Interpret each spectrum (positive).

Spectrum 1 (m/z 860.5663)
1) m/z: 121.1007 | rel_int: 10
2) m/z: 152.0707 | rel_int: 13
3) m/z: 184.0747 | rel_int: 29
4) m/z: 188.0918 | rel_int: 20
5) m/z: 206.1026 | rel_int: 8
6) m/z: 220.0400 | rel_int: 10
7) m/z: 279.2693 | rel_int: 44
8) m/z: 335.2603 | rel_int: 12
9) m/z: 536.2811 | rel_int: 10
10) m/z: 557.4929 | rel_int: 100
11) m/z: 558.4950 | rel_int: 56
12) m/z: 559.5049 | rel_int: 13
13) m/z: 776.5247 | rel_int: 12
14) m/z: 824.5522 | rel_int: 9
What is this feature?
Ion formula probably C45H83NO12P+. (p = 0.66). RT = 10.4 min.
Ranked candidates for C45H82NO12P [M+H]+: CCC=CCC=CCC=CCCCCCCCC(=O)OC(COC=CCCCCCCCCCCCCCC)COP(=O)(O)OCCNCC1(O)OCC(O)C(O)C1O (in silico) (0.20); other (0.80)

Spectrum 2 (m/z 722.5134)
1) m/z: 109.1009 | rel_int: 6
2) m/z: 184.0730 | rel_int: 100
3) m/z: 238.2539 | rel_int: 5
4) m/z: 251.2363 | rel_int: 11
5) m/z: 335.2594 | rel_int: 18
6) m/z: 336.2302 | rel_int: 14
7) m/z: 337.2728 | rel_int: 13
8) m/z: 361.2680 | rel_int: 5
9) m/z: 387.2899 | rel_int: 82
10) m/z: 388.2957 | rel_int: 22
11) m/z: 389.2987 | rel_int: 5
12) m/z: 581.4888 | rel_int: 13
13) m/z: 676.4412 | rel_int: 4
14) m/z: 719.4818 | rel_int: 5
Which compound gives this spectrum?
Mass differences fit C2H8NO4P to 581.4888. Ion formula probably C41H73NO7P+. Likely class: Glycerophospholipids. (p = 0.67). RT = 10.5 min

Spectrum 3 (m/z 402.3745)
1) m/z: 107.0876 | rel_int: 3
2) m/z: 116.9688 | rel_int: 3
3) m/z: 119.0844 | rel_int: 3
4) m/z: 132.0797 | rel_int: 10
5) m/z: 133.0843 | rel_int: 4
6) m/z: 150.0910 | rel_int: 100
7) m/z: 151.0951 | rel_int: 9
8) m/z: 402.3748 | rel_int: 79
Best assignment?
Assigned ions: 150.0910 C9H12NO+, 132.0797 C9H10N+. Ion C27H48NO+, likely [M+H]+ of C27H47NO; structure open. (p = 0.78). RT = 10.5 min.
Ranked candidates for C27H47NO [M+H]+: N-octadecyl-3-phenylpropanamide, CCCCCCCCCCCCCCCCCCNC(=O)CCc1ccccc1 (0.18); CCCCCCCCCCCCCCCCCCNC(=O)c1ccc(CC)cc1 (in silico) (0.11); other (0.71)

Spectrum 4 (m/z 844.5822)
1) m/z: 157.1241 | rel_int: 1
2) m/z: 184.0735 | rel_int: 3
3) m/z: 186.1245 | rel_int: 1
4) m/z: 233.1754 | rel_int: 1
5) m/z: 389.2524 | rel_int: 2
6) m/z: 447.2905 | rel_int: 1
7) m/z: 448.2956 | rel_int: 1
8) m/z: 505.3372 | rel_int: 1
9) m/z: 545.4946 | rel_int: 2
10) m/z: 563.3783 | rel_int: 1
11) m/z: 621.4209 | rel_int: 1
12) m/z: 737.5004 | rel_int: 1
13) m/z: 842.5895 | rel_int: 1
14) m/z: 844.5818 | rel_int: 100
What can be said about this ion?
Ion formula probably C49H83NO8P+. A better scan would help confirm this. RT = 10.5 min

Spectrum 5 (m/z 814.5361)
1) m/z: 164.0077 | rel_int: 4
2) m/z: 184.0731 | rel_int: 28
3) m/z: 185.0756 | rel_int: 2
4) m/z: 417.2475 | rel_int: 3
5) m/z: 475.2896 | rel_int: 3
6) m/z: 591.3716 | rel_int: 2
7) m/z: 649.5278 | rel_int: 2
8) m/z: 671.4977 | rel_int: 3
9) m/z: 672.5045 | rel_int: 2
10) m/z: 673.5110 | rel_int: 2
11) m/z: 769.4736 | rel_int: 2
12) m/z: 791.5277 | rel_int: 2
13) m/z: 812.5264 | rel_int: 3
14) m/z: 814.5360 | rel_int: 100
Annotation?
Fragments: 769.4736 C43H71NaO8P+, 164.0077 C2H8NNaO4P+. Ion formula probably C45H78NNaO8P+. Likely class: Glycerophospholipids. (p = 0.56). RT = 10.6 min

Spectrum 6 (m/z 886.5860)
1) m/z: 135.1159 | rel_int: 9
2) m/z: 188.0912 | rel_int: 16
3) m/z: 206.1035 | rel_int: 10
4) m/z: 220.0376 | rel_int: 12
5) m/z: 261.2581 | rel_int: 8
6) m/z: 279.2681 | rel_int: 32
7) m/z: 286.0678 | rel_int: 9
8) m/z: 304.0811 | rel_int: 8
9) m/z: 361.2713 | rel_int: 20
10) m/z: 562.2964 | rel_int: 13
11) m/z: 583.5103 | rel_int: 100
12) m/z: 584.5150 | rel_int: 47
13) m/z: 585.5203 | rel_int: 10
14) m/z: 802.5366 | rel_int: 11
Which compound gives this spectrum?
Main product ions: 583.5103 C39H67O3+, 361.2713 C23H37O3+, 279.2681 C19H35O+, 188.0912 C8H14NO4+. [M+H]+ of C47H84NO12P; a weak lead is CCCCCC=CCC=CCC=CCC=CCCCC(=O)OC(COC=CCCCCCCCCCCCCCC)COP(=O)(O)OCCNCC1(O)OCC(O)C(O)C1O or something close to it. Likely class: Glycerophospholipids. (p = 0.67). RT = 10.8 min.
Ranked candidates for C47H84NO12P [M+H]+: CCCCCC=CCC=CCC=CCC=CCCCC(=O)OC(COC=CCCCCCCCCCCCCCC)COP(=O)(O)OCCNCC1(O)OCC(O)C(O)C1O (0.67); other (0.33)

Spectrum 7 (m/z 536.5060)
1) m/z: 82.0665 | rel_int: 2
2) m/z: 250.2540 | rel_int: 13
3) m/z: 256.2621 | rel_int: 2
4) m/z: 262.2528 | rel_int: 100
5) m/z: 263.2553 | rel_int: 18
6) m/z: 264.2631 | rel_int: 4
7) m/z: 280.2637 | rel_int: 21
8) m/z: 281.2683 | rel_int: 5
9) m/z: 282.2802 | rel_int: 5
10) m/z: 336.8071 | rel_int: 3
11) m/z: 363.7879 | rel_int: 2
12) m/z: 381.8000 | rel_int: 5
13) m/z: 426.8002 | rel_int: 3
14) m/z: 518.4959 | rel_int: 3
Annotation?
A weak lead: Cer 34:2;O2, C34H65NO3, [M+H]+. (p = 0.54). RT = 10.9 min

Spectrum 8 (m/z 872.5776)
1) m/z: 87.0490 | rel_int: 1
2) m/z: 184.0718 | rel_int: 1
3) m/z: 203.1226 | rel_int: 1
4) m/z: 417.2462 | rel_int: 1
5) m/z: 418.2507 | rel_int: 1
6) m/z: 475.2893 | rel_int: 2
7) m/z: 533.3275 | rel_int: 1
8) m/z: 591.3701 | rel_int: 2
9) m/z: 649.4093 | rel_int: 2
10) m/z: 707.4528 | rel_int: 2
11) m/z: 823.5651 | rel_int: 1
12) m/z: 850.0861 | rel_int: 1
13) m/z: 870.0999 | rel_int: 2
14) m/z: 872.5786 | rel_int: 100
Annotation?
Ion formula probably C50H83NO9P+. A better scan would help confirm this. RT = 10.9 min

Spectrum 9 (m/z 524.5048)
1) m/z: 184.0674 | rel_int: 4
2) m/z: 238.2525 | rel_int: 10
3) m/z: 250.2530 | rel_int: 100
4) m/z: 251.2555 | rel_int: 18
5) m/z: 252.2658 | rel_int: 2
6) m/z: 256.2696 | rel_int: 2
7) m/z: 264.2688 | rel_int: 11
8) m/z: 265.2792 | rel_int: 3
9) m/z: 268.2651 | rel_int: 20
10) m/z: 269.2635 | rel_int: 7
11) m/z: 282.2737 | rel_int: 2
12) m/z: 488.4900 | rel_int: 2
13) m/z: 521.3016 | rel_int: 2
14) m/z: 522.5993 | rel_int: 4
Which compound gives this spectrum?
Ion C33H66NO3+, likely [M+H]+ of C33H65NO3; structure open. Likely class: Sphingolipids. A better scan would help confirm this. (p = 0.92). RT = 11.1 min

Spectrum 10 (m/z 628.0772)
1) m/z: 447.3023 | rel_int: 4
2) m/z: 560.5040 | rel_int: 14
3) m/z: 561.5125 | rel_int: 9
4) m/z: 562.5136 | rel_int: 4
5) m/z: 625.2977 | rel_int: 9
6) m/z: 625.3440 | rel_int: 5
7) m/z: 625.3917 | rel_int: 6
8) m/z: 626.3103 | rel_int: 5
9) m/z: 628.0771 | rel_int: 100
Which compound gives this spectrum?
Likely inorganic or metal-containing ion. (p = 0.80). RT = 11.3 min

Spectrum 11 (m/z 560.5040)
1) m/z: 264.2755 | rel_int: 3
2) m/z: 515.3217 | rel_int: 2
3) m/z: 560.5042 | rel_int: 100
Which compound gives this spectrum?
Ion formula probably C36H66NO3+. A better scan would help confirm this. RT = 11.4 min

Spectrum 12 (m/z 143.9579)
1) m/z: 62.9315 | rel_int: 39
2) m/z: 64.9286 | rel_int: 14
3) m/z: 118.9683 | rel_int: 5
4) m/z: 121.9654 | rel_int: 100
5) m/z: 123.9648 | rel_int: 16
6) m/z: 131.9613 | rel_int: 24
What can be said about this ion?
Likely inorganic or metal-containing ion. (p = 0.80). RT = 11.6 min

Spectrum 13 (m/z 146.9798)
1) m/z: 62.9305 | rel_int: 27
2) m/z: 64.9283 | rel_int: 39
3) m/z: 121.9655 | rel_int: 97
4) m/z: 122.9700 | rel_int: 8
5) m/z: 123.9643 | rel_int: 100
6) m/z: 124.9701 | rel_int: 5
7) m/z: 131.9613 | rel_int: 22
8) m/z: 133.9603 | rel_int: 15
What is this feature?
Likely inorganic or metal-containing ion. (p = 0.80). RT = 11.8 min

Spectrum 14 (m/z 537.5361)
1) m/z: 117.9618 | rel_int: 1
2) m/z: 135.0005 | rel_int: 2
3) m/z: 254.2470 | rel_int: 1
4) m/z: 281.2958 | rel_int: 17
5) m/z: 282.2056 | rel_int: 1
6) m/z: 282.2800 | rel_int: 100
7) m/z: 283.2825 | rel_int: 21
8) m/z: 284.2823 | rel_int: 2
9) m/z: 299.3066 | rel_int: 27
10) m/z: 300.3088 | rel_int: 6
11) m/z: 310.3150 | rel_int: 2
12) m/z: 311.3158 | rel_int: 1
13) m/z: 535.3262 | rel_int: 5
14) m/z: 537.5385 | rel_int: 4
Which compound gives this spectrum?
[M+H]+ of C34H68N2O2; a weak lead is N-[2-(hexadecanoylamino)ethyl]hexadecanamide, CCCCCCCCCCCCCCCC(=O)NCCNC(=O)CCCCCCCCCCCCCCC or something close to it. Likely class: Fatty Acyls. (p = 0.68). RT = 11.9 min.
Ranked candidates for C34H68N2O2 [M+H]+: N-[2-(hexadecanoylamino)ethyl]hexadecanamide, CCCCCCCCCCCCCCCC(=O)NCCNC(=O)CCCCCCCCCCCCCCC (0.68); other (0.32)

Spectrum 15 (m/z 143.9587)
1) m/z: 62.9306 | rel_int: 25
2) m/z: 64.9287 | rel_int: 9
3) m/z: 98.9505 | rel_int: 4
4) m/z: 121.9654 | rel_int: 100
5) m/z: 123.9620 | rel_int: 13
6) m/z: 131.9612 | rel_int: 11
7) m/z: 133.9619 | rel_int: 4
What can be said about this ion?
Likely inorganic or metal-containing ion. (p = 0.80). RT = 12.0 min

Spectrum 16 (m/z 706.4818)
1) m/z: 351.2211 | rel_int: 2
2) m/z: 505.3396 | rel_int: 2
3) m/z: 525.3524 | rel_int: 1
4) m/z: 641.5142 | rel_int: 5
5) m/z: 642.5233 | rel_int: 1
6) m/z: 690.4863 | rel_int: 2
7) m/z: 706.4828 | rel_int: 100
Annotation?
Ion formula probably C37H71NO9P+. The selected precursor is its M+2 isotope peak. RT = 12.3 min

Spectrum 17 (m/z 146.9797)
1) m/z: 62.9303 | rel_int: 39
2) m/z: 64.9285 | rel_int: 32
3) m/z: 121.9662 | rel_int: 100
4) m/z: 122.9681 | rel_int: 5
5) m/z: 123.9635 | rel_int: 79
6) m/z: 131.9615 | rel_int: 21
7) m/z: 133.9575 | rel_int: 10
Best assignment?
Likely inorganic or metal-containing ion. (p = 0.80). RT = 12.3 min

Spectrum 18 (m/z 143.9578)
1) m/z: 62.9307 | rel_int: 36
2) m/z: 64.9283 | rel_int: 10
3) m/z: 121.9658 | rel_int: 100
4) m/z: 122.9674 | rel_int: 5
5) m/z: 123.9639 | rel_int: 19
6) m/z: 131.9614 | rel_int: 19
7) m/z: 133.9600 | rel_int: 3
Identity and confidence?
Likely inorganic or metal-containing ion. (p = 0.80). RT = 12.5 min

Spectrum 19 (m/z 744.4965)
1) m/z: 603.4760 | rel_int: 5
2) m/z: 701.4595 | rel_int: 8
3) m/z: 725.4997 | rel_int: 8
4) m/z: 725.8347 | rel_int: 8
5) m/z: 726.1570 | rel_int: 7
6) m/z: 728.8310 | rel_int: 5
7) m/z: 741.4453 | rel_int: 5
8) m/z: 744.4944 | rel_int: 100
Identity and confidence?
Mass differences fit C2H8NO4P to 603.4760. Ion formula probably C43H71NO7P+. RT = 12.7 min

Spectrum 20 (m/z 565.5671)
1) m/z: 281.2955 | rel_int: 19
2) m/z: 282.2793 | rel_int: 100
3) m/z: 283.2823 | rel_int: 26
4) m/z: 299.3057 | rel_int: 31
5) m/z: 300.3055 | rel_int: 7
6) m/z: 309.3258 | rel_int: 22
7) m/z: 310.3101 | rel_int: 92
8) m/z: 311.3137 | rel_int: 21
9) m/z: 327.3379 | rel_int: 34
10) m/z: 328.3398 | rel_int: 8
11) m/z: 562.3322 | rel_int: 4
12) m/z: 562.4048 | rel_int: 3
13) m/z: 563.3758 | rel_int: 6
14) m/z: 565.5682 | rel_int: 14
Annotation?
[M+H]+ of C36H72N2O2; a weak lead is N-[2-(hexadecanoylamino)ethyl]octadecanamide, CCCCCCCCCCCCCCCCCC(=O)NCCNC(=O)CCCCCCCCCCCCCCC or something close to it. Likely class: Fatty Acyls. (p = 0.64). RT = 13.1 min.
Ranked candidates for C36H72N2O2 [M+H]+: N-[2-(hexadecanoylamino)ethyl]octadecanamide, CCCCCCCCCCCCCCCCCC(=O)NCCNC(=O)CCCCCCCCCCCCCCC (0.64); other (0.36)

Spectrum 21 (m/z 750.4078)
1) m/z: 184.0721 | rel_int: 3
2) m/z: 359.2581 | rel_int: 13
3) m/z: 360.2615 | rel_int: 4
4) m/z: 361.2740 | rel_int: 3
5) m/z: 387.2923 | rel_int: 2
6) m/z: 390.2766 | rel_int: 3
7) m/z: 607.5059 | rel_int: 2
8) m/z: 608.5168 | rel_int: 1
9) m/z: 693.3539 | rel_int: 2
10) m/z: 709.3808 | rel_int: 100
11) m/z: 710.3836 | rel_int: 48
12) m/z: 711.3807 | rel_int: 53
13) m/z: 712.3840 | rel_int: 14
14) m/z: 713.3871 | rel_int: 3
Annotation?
Tentative formulas, best first: C39H60NO13+ (score 0.19, explains 83%). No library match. RT = 13.1 min

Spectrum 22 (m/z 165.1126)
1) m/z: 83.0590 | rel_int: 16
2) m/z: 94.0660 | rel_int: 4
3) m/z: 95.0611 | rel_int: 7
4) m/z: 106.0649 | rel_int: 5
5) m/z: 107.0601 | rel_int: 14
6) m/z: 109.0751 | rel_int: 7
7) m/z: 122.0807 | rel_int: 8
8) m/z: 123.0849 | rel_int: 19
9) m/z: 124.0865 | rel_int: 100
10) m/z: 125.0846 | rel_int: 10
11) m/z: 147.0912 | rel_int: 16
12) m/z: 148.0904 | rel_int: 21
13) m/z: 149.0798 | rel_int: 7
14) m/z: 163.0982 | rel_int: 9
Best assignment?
Fragments: 124.0865 C6H10N3+, 107.0601 C6H7N2+, 95.0611 C5H7N2+, 83.0590 C4H7N2+. Ion formula probably C8H13N4+. (p = 0.81). RT = 13.1 min

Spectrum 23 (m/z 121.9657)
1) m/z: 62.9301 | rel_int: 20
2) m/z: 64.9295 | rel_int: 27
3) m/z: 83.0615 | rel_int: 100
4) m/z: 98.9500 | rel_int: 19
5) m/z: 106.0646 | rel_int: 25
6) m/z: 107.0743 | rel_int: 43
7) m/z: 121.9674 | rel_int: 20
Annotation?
Likely inorganic or metal-containing ion. A better scan would help confirm this. (p = 0.70). RT = 13.1 min

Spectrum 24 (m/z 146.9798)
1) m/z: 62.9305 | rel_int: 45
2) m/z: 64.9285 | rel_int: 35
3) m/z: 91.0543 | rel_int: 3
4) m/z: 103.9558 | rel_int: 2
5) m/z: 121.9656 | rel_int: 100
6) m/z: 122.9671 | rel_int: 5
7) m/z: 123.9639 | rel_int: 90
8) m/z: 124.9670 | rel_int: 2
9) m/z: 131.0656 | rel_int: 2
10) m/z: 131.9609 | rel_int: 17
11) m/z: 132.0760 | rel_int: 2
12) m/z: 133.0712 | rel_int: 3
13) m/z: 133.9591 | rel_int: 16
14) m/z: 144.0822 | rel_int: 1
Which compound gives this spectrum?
Likely inorganic or metal-containing ion. (p = 0.80). RT = 13.1 min

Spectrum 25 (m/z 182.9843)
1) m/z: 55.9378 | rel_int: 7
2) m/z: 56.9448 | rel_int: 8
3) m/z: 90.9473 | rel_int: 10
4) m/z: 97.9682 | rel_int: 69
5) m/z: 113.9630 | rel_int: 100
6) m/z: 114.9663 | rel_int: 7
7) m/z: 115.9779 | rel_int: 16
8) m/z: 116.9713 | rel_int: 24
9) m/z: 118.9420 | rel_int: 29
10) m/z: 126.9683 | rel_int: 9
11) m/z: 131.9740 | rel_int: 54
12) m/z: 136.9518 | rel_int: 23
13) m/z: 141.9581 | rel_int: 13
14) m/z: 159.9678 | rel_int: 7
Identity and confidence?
Likely inorganic or metal-containing ion. (p = 0.80). RT = 13.3 min

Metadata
Source given for the study: food metagenome
Instrument: maXis
Setting: solid material, frozen
Extract: ethanol-water (19:1)
Method: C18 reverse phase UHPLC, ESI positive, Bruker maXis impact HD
Material: Beef_steaks_and_meat_raw
Study: GFOP - Food - Beverage - Data set 1
Tags: GFOP, Food, Beverage, FoodOmics, untargeted metabolomics
